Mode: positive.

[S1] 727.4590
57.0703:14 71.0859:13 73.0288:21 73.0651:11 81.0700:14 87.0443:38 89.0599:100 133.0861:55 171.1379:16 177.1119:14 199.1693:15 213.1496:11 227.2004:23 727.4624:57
Tentative composition C37H68NaO12+. This scan alone may not settle the call. Estimated probability 0.70. Retention time: 6.8 min.
Candidates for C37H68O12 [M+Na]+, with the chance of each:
- CCCCCCC(C)(C)c1ccc(OCCOCCOCCOCCOCCOCCOCCOCCOCCOCCOCCO)cc1 0.09
- CCCCCCCCCc1ccc(OCCOCCOCCOCCOCCOCCOCCOCCOCCOCCOCCO)cc1 0.03
- other 0.88
Assigned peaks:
- m/z 57.0703 C4H9+
- m/z 71.0859 C5H11+
- m/z 73.0288 C3H5O2+
- m/z 73.0651 C4H9O+
- m/z 81.0700 C6H9+
- m/z 87.0443 C4H7O2+
- m/z 89.0599 C4H9O2+
- m/z 171.1379 C10H19O2+
- m/z 199.1693 C12H23O2+
- m/z 213.1496 C12H21O3+
- m/z 227.2004 C14H27O2+
- m/z 727.4624 precursor

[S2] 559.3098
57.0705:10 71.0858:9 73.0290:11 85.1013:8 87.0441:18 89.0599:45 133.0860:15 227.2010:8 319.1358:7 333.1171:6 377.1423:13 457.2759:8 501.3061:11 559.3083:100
Low-mass fragments fit 89.0599 C4H9O2+, 87.0441 C4H7O2+, 85.1013 C6H13+, 73.0290 C3H5O2+, 71.0858 C5H11+, 57.0705 C4H9+. Commonly read as 89.0599 (polyethylene glycol unit), though other structures fit. Retention time: 6.8 min.

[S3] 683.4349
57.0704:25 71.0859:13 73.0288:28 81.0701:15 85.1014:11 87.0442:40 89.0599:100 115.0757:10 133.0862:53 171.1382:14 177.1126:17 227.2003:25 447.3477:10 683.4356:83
Likely formula C35H64O11 ([M+Na]+, ion C35H64NaO11+). This scan alone may not settle the call. Estimated probability 0.76. Retention time: 6.8 min.
Candidates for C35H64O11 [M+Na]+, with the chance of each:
- CCCCCCC(C)(C)c1ccc(OCCOCCOCCOCCOCCOCCOCCOCCOCCOCCO)cc1 0.10
- CCCCCCCCCc1ccc(OCCOCCOCCOCCOCCOCCOCCOCCOCCOCCO)cc1 0.05
- other 0.85
Assigned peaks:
- m/z 57.0704 C4H9+
- m/z 71.0859 C5H11+
- m/z 73.0288 C3H5O2+
- m/z 81.0701 C6H9+
- m/z 85.1014 C6H13+
- m/z 87.0442 C4H7O2+
- m/z 89.0599 C4H9O2+
- m/z 115.0757 C6H11O2+
- m/z 171.1382 C10H19O2+
- m/z 227.2003 C14H27O2+
- m/z 447.3477 C28H47O4+
- m/z 683.4356 precursor

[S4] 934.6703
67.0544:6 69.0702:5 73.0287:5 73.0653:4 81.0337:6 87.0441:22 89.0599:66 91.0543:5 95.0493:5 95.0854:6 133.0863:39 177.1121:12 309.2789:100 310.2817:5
Low-mass fragments fit 95.0854 C7H11+, 89.0599 C4H9O2+, 87.0441 C4H7O2+, 81.0337 C5H5O+, 67.0544 C5H7+. Commonly read as 89.0599 (polyethylene glycol unit), though other structures fit. Retention time: 6.9 min.

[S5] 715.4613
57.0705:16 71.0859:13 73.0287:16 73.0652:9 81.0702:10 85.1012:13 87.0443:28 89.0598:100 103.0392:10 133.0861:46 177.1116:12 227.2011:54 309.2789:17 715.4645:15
Tentative composition C36H68NaO12+. This ion alone may not settle the call. Estimated probability 0.71. Retention time: 6.9 min.
Assigned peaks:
- m/z 57.0705 C4H9+
- m/z 71.0859 C5H11+
- m/z 73.0287 C3H5O2+
- m/z 73.0652 C4H9O+
- m/z 81.0702 C6H9+
- m/z 85.1012 C6H13+
- m/z 87.0443 C4H7O2+
- m/z 89.0598 C4H9O2+
- m/z 103.0392 C4H7O3+
- m/z 227.2011 C14H27O2+
- m/z 309.2789 C20H37O2+
- m/z 715.4645 precursor

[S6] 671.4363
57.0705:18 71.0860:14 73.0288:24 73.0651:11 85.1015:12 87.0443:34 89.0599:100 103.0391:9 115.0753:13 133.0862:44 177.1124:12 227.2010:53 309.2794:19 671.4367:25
Formula candidates: C36H63O11+ 0.75. If right, neutral C36H62O11, [M+H]+. Under C36H63O11+: peaks explained: 309.2794 C20H37O2+, 227.2010 C14H27O2+, 115.0753 C6H11O2+, 103.0391 C4H7O3+, 89.0599 C4H9O2+, 87.0443 C4H7O2+, 85.1015 C6H13+, 73.0651 C4H9O+, 73.0288 C3H5O2+, 71.0860 C5H11+, 57.0705 C4H9+. Retention time: 6.9 min.

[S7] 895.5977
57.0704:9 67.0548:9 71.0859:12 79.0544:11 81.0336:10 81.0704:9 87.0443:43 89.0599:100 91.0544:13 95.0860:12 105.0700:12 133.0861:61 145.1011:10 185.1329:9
Low-mass fragments fit 145.1011 C11H13+, 105.0700 C8H9+, 95.0860 C7H11+, 91.0544 C7H7+, 89.0599 C4H9O2+, 87.0443 C4H7O2+, 81.0704 C6H9+, 81.0336 C5H5O+, 79.0544 C6H7+, 71.0859 C5H11+, 67.0548 C5H7+, 57.0704 C4H9+. Commonly read as 89.0599 (polyethylene glycol unit), though other structures fit. Retention time: 6.9 min.

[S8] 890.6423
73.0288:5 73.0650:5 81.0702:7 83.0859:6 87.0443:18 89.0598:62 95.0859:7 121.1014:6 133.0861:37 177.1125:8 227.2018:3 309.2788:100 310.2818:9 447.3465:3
Low-mass fragments fit 121.1014 C9H13+, 95.0859 C7H11+, 89.0598 C4H9O2+, 87.0443 C4H7O2+, 83.0859 C6H11+, 81.0702 C6H9+, 73.0650 C4H9O+, 73.0288 C3H5O2+. Commonly read as 89.0598 (polyethylene glycol unit), though other structures fit. Retention time: 6.9 min.

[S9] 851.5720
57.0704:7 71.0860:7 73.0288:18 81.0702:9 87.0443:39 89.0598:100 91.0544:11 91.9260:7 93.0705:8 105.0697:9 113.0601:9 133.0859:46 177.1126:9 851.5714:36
Low-mass fragments fit 113.0601 C6H9O2+, 105.0697 C8H9+, 93.0705 C7H9+, 91.0544 C7H7+, 89.0598 C4H9O2+, 87.0443 C4H7O2+, 81.0702 C6H9+, 73.0288 C3H5O2+, 71.0860 C5H11+, 57.0704 C4H9+. Commonly read as 89.0598 (polyethylene glycol unit), though other structures fit. Retention time: 6.9 min.

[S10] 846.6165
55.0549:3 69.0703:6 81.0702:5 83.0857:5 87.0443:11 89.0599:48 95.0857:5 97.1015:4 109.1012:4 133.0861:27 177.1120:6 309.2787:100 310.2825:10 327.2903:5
Tentative composition C42H88NO15+. This ion alone may not settle the call. Estimated probability 0.54. Retention time: 6.9 min.
Assigned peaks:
- m/z 69.0703 C5H9+
- m/z 81.0702 C6H9+
- m/z 83.0857 C6H11+
- m/z 87.0443 C4H7O2+
- m/z 89.0599 C4H9O2+
- m/z 95.0857 C7H11+
- m/z 97.1015 C7H13+
- m/z 309.2787 C20H37O2+
- m/z 327.2903 C20H39O3+

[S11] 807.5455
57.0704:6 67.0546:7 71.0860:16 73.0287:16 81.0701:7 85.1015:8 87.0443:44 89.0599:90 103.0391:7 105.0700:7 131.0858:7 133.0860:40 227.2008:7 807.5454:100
Low-mass fragments fit 131.0858 C10H11+, 105.0700 C8H9+, 103.0391 C4H7O3+, 89.0599 C4H9O2+, 87.0443 C4H7O2+, 85.1015 C6H13+, 81.0701 C6H9+, 73.0287 C3H5O2+, 71.0860 C5H11+, 67.0546 C5H7+, 57.0704 C4H9+. Commonly read as 89.0599 (polyethylene glycol unit), though other structures fit. Retention time: 6.9 min.

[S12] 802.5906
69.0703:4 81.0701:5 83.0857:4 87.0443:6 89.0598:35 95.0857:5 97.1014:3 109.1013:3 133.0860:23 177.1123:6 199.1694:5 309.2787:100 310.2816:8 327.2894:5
Low-mass fragments fit 89.0598 C4H9O2+, 87.0443 C4H7O2+, 81.0701 C6H9+. Commonly read as 89.0598 (polyethylene glycol unit), though other structures fit. Retention time: 6.9 min.

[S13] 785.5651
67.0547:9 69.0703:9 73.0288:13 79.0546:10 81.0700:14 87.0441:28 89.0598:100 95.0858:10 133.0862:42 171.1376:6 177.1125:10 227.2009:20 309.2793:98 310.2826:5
Low-mass fragments fit 95.0858 C7H11+, 89.0598 C4H9O2+, 87.0441 C4H7O2+, 81.0700 C6H9+, 79.0546 C6H7+, 73.0288 C3H5O2+, 69.0703 C5H9+, 67.0547 C5H7+. Commonly read as 89.0598 (polyethylene glycol unit), though other structures fit. Retention time: 6.9 min.

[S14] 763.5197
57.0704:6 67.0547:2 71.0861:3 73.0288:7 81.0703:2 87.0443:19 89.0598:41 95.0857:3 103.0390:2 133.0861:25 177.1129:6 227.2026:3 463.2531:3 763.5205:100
Low-mass fragments fit 103.0390 C4H7O3+, 95.0857 C7H11+, 89.0598 C4H9O2+, 87.0443 C4H7O2+, 81.0703 C6H9+, 73.0288 C3H5O2+, 71.0861 C5H11+, 67.0547 C5H7+, 57.0704 C4H9+. Commonly read as 89.0598 (polyethylene glycol unit), though other structures fit. Retention time: 6.9 min.

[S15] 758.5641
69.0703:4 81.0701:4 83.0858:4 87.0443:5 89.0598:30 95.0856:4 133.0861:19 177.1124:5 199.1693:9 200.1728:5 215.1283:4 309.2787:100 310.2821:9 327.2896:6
Tentative composition C38H80NO13+. Estimated probability 0.55. Retention time: 6.9 min.
Assigned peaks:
- m/z 81.0701 C6H9+
- m/z 83.0858 C6H11+
- m/z 87.0443 C4H7O2+
- m/z 89.0598 C4H9O2+
- m/z 199.1693 C12H23O2+
- m/z 309.2787 C20H37O2+
- m/z 327.2896 C20H39O3+

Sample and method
Species: Homo sapiens
Instrument: Q Exactive
Preparation in this study: Swabs extracted with 100% water, 50% or 90% ethanol, or 50% or 90% methanol; C18 reversed-phase UHPLC, Q Exactive, positive mode LC-MS/MS.
Run details: extract: 100% water; method: C18 RP-UHPLC Q Exactive positive; material: feces; swab type: S1
Dataset: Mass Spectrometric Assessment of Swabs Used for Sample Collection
Tags: Swab, metabolomics, GNPS, feces
MassIVE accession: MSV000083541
